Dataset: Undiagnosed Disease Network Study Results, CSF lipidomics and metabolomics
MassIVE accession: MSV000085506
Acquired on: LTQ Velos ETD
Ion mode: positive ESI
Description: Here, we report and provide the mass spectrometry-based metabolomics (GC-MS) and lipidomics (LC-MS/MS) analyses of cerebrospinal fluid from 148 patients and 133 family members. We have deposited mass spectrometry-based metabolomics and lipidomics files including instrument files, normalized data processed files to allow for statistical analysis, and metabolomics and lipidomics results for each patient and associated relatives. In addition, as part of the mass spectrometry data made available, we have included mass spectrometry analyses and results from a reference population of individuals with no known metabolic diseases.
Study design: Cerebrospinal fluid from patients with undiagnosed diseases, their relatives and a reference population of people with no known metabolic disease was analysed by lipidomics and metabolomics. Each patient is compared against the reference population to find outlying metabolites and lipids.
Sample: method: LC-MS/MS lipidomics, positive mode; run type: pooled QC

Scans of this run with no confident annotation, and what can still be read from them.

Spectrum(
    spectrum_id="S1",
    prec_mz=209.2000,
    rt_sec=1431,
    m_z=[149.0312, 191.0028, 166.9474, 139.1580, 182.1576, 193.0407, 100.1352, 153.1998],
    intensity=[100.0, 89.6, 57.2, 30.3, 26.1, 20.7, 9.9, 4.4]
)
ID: Ion formula probably C13H25N2+. A better scan would help confirm this. Some main peaks are unassigned, so the spectrum may be mixed.

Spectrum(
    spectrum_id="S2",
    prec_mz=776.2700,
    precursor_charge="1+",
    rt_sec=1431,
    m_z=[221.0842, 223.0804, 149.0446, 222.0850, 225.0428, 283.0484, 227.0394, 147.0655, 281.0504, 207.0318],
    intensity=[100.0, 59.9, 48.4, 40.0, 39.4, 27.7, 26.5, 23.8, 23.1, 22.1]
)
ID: Likely siloxane background ion. (p = 0.95)

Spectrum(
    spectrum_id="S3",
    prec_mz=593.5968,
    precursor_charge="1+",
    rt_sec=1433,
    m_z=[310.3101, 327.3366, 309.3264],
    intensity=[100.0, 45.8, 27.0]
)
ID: [M+H]+ of C38H76N2O2; probably CCCCCCCCCCCCCCCCCC(=O)NCCNC(=O)CCCCCCCCCCCCCCCCC or a near isomer. (p = 0.75).
Candidates for C38H76N2O2 [M+H]+, with the chance of each: CCCCCCCCCCCCCCCCCC(=O)NCCNC(=O)CCCCCCCCCCCCCCCCC: 75%; none of these: 25%
Peaks: 309.3264: C20H41N2+; 310.3101: C20H40NO+; 327.3366: C20H43N2O+

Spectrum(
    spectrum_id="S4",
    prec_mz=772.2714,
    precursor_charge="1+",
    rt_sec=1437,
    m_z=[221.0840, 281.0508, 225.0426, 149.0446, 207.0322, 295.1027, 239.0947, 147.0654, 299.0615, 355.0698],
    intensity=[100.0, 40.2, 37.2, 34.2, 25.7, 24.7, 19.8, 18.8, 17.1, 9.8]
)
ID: Small ions: 149.0446 C5H9O5+, 147.0654 C6H11O4+.

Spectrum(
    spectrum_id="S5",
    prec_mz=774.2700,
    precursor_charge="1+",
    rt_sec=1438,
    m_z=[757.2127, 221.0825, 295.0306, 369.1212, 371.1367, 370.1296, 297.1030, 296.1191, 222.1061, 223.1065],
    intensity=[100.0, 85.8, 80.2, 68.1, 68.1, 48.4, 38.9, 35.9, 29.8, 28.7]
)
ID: Likely siloxane background ion. A better scan would help confirm this. (p = 0.93)

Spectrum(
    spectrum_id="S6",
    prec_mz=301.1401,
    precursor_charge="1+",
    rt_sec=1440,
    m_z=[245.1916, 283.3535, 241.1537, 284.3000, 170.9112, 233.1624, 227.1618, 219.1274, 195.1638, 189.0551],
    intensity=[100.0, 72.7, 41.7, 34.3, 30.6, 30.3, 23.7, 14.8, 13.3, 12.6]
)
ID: Ion formula probably C16H22NaO4+. A better scan would help confirm this.

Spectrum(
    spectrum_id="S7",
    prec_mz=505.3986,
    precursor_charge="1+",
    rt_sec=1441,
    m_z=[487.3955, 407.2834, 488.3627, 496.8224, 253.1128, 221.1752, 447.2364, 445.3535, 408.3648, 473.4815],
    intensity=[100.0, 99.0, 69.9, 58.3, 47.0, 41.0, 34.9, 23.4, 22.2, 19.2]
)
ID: Ion formula probably C30H53N2O4+. A better scan would help confirm this.

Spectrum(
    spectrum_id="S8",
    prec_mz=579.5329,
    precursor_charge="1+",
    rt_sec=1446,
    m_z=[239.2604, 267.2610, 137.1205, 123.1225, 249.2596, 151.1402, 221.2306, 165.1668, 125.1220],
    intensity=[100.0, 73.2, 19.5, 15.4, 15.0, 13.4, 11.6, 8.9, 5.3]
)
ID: Composition C37H71O4+; not identified further. A better scan would help confirm this.

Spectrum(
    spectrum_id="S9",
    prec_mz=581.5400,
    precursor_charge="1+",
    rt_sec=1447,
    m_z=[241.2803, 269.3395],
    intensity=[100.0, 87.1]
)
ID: Ion formula probably C37H71O4+. What was isolated is the M+2 isotope of that ion.

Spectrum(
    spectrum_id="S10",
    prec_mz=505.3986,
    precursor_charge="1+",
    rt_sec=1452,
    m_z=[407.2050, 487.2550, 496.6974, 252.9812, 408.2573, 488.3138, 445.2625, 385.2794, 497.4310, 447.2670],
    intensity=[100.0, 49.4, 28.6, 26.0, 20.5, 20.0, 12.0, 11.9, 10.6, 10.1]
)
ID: Ion formula probably C30H53N2O4+. A better scan would help confirm this. Some main peaks are unassigned, so the spectrum may be mixed.

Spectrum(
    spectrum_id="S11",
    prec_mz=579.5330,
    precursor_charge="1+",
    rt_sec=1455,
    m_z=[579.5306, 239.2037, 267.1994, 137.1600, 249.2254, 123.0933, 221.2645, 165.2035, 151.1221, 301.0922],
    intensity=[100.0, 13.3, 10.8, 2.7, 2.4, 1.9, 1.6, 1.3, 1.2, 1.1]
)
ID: Composition C37H71O4+; not identified further. A better scan would help confirm this.

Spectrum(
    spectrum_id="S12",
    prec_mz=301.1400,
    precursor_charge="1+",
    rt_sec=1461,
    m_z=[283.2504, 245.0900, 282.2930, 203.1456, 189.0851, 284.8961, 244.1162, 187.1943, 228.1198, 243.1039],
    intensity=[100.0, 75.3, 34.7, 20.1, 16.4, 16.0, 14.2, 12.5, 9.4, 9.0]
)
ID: Ion formula probably C16H22NaO4+. A better scan would help confirm this.

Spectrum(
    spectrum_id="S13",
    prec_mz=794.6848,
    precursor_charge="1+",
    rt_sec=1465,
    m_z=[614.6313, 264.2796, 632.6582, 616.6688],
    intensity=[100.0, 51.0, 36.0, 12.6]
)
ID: Composition C48H92NO7+; not identified further. A better scan would help confirm this.

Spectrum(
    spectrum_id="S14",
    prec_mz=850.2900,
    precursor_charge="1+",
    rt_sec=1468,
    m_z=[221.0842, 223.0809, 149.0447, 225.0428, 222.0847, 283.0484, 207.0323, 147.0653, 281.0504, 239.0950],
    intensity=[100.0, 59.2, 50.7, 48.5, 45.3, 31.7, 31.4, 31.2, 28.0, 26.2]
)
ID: Small ions: 149.0447 C5H9O5+, 147.0653 C6H11O4+.

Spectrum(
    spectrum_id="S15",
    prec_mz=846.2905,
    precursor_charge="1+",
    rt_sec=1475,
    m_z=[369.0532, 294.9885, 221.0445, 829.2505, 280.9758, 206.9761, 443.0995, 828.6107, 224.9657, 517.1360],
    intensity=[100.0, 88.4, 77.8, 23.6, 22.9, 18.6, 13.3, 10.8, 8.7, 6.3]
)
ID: Likely siloxane background ion. A better scan would help confirm this. (p = 0.93)

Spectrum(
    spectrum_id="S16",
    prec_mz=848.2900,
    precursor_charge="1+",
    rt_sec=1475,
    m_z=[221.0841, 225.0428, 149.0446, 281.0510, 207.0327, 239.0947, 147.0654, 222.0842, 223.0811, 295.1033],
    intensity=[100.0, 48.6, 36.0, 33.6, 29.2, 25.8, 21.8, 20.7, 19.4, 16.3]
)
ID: Small ions: 149.0446 C5H9O5+, 147.0654 C6H11O4+.

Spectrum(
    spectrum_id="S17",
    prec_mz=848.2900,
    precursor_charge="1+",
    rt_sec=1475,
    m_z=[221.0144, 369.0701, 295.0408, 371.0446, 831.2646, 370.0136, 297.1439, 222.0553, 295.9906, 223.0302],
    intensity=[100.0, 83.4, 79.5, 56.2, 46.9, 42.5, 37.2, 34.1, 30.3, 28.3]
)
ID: Likely siloxane background ion. A better scan would help confirm this. (p = 0.93)

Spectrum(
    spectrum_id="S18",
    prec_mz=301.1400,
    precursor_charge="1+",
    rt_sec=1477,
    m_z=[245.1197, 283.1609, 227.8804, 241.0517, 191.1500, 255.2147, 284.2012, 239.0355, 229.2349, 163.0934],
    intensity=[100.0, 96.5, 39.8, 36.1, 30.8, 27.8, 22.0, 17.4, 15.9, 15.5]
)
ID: Ion formula probably C16H22NaO4+.

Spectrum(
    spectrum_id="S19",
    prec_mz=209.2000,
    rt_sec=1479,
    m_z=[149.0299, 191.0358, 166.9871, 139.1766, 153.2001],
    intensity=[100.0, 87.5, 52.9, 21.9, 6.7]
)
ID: Ion formula probably C13H25N2+. A better scan would help confirm this. Some main peaks are unassigned, so the spectrum may be mixed.

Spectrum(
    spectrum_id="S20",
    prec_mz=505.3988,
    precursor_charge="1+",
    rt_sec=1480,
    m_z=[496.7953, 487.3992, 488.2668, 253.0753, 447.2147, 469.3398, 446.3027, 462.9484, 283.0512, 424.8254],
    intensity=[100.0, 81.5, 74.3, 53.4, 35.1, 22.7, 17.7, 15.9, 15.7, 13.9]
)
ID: Ion formula probably C30H53N2O4+. A better scan would help confirm this.

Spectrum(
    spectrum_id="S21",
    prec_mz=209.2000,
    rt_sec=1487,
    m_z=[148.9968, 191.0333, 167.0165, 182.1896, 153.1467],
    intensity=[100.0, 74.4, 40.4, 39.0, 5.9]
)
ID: Ion formula probably C13H25N2+. A better scan would help confirm this. Some main peaks are unassigned, so the spectrum may be mixed.

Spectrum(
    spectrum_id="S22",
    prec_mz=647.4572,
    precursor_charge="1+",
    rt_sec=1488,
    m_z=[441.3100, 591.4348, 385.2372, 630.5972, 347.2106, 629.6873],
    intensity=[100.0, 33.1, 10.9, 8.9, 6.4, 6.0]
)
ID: Composition C42H64O3P+; not identified further. A better scan would help confirm this.

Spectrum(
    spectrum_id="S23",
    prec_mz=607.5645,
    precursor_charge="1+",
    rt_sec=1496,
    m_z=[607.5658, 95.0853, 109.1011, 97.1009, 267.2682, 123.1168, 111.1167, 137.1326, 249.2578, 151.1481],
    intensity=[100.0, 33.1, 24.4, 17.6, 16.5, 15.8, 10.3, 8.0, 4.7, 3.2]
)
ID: Composition C39H75O4+; not identified further. (p = 1.00).
Peaks: 95.0853: C7H11+; 97.1009: C7H13+; 109.1011: C8H13+; 111.1167: C8H15+; 123.1168: C9H15+; 137.1326: C10H17+; 151.1481: C11H19+; 249.2578: C18H33+; 267.2682: C18H35O+; 607.5658: C39H75O4+ (precursor)

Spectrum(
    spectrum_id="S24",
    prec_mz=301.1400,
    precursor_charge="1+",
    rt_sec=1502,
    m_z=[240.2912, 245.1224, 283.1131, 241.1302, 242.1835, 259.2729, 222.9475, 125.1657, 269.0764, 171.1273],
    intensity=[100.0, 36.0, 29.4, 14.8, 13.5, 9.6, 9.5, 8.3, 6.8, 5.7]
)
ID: Composition C16H22NaO4+; not identified further. Another ion of the same compound would help confirm this.

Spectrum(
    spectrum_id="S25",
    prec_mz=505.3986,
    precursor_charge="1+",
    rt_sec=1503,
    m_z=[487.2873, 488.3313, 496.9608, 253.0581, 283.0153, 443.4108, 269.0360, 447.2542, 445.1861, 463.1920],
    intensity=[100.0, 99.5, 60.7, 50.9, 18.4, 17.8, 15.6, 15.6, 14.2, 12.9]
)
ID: Ion formula probably C30H53N2O4+. A better scan would help confirm this.

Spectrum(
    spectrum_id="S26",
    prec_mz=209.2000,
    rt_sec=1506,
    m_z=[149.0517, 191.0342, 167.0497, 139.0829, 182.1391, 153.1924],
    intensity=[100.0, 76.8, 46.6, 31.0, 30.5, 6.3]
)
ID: Ion formula probably C13H25N2+. A better scan would help confirm this. Some main peaks are unassigned, so the spectrum may be mixed.

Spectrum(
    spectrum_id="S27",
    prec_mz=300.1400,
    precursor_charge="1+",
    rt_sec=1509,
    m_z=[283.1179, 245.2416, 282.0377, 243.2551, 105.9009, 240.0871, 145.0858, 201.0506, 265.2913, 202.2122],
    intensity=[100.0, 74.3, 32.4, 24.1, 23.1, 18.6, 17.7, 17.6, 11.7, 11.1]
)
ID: Small ions: 145.0858 C7H13O3+.

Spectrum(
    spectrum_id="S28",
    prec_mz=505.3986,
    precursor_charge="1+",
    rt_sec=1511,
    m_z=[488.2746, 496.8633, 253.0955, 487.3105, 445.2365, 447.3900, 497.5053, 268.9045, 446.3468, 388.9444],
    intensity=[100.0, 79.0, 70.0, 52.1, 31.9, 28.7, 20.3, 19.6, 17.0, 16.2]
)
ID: Ion formula probably C30H53N2O4+. A better scan would help confirm this. Some main peaks are unassigned, so the spectrum may be mixed.

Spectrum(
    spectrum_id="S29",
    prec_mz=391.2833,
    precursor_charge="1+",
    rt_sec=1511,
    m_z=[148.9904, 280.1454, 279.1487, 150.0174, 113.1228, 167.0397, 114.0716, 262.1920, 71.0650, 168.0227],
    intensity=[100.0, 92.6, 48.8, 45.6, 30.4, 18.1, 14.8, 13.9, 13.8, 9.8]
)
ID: Ion formula probably C24H39O4+. A better scan would help confirm this. Some main peaks are unassigned, so the spectrum may be mixed.

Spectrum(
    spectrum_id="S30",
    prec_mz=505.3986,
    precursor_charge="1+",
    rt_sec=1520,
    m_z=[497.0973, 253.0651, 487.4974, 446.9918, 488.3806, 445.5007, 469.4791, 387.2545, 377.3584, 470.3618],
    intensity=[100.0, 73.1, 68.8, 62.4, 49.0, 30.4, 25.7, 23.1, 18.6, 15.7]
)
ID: Ion formula probably C30H53N2O4+. A better scan would help confirm this. Some main peaks are unassigned, so the spectrum may be mixed.

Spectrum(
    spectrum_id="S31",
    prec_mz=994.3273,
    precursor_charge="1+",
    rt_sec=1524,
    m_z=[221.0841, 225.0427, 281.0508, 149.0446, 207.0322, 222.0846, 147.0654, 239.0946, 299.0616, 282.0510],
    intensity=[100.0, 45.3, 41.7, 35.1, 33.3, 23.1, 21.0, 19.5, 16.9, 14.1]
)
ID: Small ions: 149.0446 C5H9O5+, 147.0654 C6H11O4+.

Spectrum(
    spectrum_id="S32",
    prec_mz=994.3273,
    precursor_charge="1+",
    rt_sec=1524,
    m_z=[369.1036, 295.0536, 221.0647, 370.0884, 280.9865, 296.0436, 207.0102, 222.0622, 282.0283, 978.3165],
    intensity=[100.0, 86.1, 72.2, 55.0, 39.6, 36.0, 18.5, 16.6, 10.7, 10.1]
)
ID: Likely siloxane background ion. A better scan would help confirm this. (p = 0.93)

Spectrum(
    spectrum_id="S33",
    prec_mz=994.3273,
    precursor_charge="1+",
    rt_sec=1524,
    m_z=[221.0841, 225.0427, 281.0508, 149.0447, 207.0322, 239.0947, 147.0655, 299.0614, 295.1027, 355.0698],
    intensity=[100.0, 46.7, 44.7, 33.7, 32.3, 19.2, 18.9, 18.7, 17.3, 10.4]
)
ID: Small ions: 149.0447 C5H9O5+, 147.0655 C6H11O4+.

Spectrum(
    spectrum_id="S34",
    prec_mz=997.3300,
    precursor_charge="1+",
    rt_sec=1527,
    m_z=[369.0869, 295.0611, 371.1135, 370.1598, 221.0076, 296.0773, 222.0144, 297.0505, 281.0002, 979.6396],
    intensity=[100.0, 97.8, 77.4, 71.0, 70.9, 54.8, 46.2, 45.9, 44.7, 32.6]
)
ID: Likely siloxane background ion. A better scan would help confirm this. (p = 0.93)
